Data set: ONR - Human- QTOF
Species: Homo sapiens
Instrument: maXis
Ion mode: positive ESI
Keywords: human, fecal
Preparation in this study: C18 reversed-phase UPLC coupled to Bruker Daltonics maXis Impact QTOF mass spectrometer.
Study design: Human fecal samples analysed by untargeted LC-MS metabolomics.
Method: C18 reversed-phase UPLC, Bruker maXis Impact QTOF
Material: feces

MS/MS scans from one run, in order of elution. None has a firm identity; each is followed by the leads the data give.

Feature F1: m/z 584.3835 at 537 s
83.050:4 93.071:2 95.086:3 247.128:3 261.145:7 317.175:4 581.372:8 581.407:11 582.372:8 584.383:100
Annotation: Small ions: 95.086 C7H11+, 93.071 C7H9+.

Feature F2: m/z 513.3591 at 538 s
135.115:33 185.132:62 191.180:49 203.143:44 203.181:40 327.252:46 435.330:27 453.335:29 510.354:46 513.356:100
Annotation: Precursor loses C2H4O2 to 453.335.

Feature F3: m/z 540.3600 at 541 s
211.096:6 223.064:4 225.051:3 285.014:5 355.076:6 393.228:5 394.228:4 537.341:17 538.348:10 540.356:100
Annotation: Ion formula probably C26H54NO8S+. A better scan would help confirm this.

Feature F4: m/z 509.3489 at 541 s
107.085:10 119.086:10[C9H11+] 133.102:9[C10H13+] 187.149:20[C14H19+] 201.163:22 449.342:15[C24H49O7+ loss of C3HNa] 450.346:9 506.354:23 507.363:38 509.347:100[C27H50NaO7+ precursor]
Annotation: Ion formula probably C27H50NaO7+. A better scan would help confirm this.

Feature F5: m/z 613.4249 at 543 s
283.262:8[C18H35O2+] 315.158:7 317.173:64 318.177:15 427.361:28[C29H47O2+] 428.361:9 610.439:10 611.400:27 611.914:12 613.425:100[C32H62NaO9+ precursor]
Annotation: Ion formula probably C32H62NaO9+. Another ion of the same compound would help confirm this.

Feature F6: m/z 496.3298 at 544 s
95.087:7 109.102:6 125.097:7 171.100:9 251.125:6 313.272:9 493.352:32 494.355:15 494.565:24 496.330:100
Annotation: Small ions: 109.102 C8H13+, 95.087 C7H11+.

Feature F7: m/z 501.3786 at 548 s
97.101:18[C7H13+] 125.097:56 171.102:45[C9H15O3+] 189.111:15[C9H17O4+] 227.128:100[C12H19O4+] 245.140:59[C12H21O5+] 313.275:76[C19H37O3+] 483.369:26[C28H51O6+ loss of H2O] 499.340:26 501.375:21[C28H53O7+ precursor]
Annotation: Ion formula probably C28H53O7+.

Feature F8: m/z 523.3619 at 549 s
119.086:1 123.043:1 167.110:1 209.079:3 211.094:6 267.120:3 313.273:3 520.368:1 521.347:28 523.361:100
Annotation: Ion formula probably C28H52NaO7+.

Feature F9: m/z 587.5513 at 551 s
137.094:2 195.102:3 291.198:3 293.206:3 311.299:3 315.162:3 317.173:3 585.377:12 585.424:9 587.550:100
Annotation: Composition C36H72N2NaO2+; not identified further. Another ion of the same compound would help confirm this.

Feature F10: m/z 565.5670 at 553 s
281.296:11[C18H37N2+] 282.279:100[C18H36NO+] 283.283:15 299.306:17[C18H39N2O+] 309.327:14[C20H41N2+] 310.313:73[C20H40NO+] 311.310:19 327.341:16 563.365:28 563.395:37
Annotation: Likely N-[2-(hexadecanoylamino)ethyl]octadecanamide, CCCCCCCCCCCCCCCCCC(=O)NCCNC(=O)CCCCCCCCCCCCCCC or a close isomer (C36H72N2O2, [M+H]+).
Ranked candidates for C36H72N2O2 [M+H]+: N-[2-(hexadecanoylamino)ethyl]octadecanamide, CCCCCCCCCCCCCCCCCC(=O)NCCNC(=O)CCCCCCCCCCCCCCC (0.71) | something else (0.29)

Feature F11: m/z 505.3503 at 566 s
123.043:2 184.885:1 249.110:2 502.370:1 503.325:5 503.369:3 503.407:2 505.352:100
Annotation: Ion formula probably C28H50NaO6+. A better scan would help confirm this.

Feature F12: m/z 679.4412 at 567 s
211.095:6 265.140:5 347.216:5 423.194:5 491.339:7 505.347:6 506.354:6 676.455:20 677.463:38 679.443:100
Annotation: Composition C36H64NaO10+; not identified further.

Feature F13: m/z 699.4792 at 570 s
95.085:2[C7H11+] 109.102:2[C8H13+] 311.297:2[C20H39O2+] 399.213:2[C22H32NaO5+] 401.232:14 402.236:2 664.429:3 696.481:4 697.465:8 699.480:100[C40H68NaO8+ precursor]
Annotation: Ion formula probably C40H68NaO8+. A better scan would help confirm this.

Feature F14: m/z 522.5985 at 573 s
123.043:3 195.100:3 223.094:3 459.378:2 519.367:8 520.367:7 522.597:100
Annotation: Ion formula probably C36H76N+.

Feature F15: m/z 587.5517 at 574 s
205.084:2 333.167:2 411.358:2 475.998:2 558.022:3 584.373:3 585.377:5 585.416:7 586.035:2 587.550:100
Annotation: Composition C36H72N2NaO2+; not identified further. Another ion of the same compound would help confirm this.

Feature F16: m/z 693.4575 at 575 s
211.095:10 227.126:4 437.212:12[C21H34NaO8+] 438.220:5 505.352:15 506.354:5 690.465:10 690.517:5 691.475:23 693.457:100[C37H66NaO10+ precursor]
Annotation: Composition C37H66NaO10+; not identified further.

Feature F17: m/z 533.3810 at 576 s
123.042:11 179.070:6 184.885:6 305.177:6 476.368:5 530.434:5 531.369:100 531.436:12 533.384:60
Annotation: Ion formula probably C30H54NaO6+. A better scan would help confirm this.

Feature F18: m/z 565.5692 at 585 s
281.294:22[C18H37N2+] 282.280:100[C18H36NO+] 283.283:22 299.307:30[C18H39N2O+] 309.329:34[C20H41N2+] 310.312:100[C20H40NO+] 311.314:39 327.336:32[C20H43N2O+] 563.418:11 565.565:13[C36H73N2O2+ precursor]
Annotation: Likely N-[2-(hexadecanoylamino)ethyl]octadecanamide, CCCCCCCCCCCCCCCCCC(=O)NCCNC(=O)CCCCCCCCCCCCCCC or a close isomer (C36H72N2O2, [M+H]+).
Ranked candidates for C36H72N2O2 [M+H]+: N-[2-(hexadecanoylamino)ethyl]octadecanamide, CCCCCCCCCCCCCCCCCC(=O)NCCNC(=O)CCCCCCCCCCCCCCC (0.72) | something else (0.28)

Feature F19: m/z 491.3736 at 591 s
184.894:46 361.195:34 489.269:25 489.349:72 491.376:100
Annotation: Ion formula probably C30H51O5+.

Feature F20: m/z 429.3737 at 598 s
95.086:12[C7H11+] 107.086:6[C8H11+] 145.102:8[C11H13+] 147.118:6[C11H15+] 159.117:9[C12H15+] 175.111:16[C12H15O+] 393.350:13[C29H45+ loss of 2 H2O] 411.364:23[C29H47O+ loss of H2O] 412.365:11 429.374:100[C29H49O2+ precursor]
Annotation: Tentatively CCC(CCC(C)C1CCC2C3C(=O)C=C4CC(O)CCC4(C)C3CCC12C)C(C)C or a related isomer (C29H48O2, [M+H]+). Class: Steroids and steroid derivatives.
Ranked candidates for C29H48O2 [M+H]+: CCC(CCC(C)C1CCC2C3C(=O)C=C4CC(O)CCC4(C)C3CCC12C)C(C)C (0.24) | 6alpha-hydroxystigmast-4-en-3-one, CCC(CCC(C)C1CCC2C3CC(O)C4=CC(=O)CCC4(C)C3CCC12C)C(C)C (0.10) | CCC(CCC(C)C1CCC2C3C(C=O)=C4CC(O)CCC4(C)C3CCC12C)C(C)C (0.05) | something else (0.61)

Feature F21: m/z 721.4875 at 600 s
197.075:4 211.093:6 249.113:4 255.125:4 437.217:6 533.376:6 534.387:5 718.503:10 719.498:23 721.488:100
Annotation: Ion formula probably C39H70NaO10+. A better scan would help confirm this.

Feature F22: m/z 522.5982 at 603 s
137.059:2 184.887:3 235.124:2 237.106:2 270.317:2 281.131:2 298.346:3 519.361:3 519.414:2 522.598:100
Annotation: Ion formula probably C36H76N+.

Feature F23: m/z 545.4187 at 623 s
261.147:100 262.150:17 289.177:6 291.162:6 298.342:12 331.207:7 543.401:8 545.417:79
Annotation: Ion C32H58NaO5+, likely [M+Na]+ of C32H58O5; structure open.
Ranked candidates for C32H58O5 [M+Na]+: CCCCCCCCCCCCCCCCCC(=O)OC1CCC(C)C23OC(C)C(CC(O)C12C)C3O (in silico) (0.04) | CCCCCCCCCCCCCCCCCC(=O)OC1CCC(O)C2CC(=O)OC(C)CCCCC12 (in silico) (0.03) | CCCCCCCCCCCCCCCCCOC1OC2OC3(C)CCC4C(C)CCC(C1C)C24OO3 (in silico) (0.03) | something else (0.90)

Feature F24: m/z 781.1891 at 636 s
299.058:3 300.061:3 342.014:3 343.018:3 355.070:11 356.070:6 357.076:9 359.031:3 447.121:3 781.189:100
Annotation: Reads as siloxane background ion. A better scan would help confirm this.

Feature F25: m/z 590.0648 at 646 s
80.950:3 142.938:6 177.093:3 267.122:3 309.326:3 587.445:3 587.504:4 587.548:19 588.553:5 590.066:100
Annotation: Reads as inorganic or metal-containing ion. A better scan would help confirm this.

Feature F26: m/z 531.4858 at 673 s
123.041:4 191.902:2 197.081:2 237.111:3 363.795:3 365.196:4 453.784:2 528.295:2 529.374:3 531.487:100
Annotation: Composition C32H64N2NaO2+; not identified further. Another ion of the same compound would help confirm this.

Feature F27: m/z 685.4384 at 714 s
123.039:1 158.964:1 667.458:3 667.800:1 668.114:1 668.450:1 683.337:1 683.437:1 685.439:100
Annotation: Composition C42H63NaO4P+; not identified further. Another ion of the same compound would help confirm this.

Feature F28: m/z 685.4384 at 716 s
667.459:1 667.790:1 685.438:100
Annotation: Composition C42H63NaO4P+; not identified further. Another ion of the same compound would help confirm this.

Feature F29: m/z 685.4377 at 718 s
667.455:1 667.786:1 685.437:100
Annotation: Composition C42H63NaO4P+; not identified further. Another ion of the same compound would help confirm this.

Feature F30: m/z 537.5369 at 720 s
281.295:16[C18H37N2+] 282.279:100[C18H36NO+] 283.282:19 299.306:21[C18H39N2O+] 300.309:4
Annotation: Tentatively N-[2-(hexadecanoylamino)ethyl]hexadecanamide, CCCCCCCCCCCCCCCC(=O)NCCNC(=O)CCCCCCCCCCCCCCC or a related isomer (C34H68N2O2, [M+H]+). Class: Fatty Acyls.
Ranked candidates for C34H68N2O2 [M+H]+: N-[2-(hexadecanoylamino)ethyl]hexadecanamide, CCCCCCCCCCCCCCCC(=O)NCCNC(=O)CCCCCCCCCCCCCCC (0.68) | something else (0.32)

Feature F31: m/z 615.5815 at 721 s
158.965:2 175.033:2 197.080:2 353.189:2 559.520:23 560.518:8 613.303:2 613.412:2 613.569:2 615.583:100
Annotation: Reads as inorganic or metal-containing ion.

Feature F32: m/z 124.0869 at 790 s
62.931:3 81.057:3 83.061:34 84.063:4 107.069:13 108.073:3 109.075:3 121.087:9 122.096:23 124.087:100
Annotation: Ion formula probably C6H10N3+.

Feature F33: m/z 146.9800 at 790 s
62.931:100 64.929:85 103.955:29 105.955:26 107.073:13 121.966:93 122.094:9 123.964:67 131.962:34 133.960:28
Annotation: Reads as inorganic or metal-containing ion.

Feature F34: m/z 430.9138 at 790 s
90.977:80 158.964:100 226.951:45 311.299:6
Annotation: Reads as inorganic or metal-containing ion.
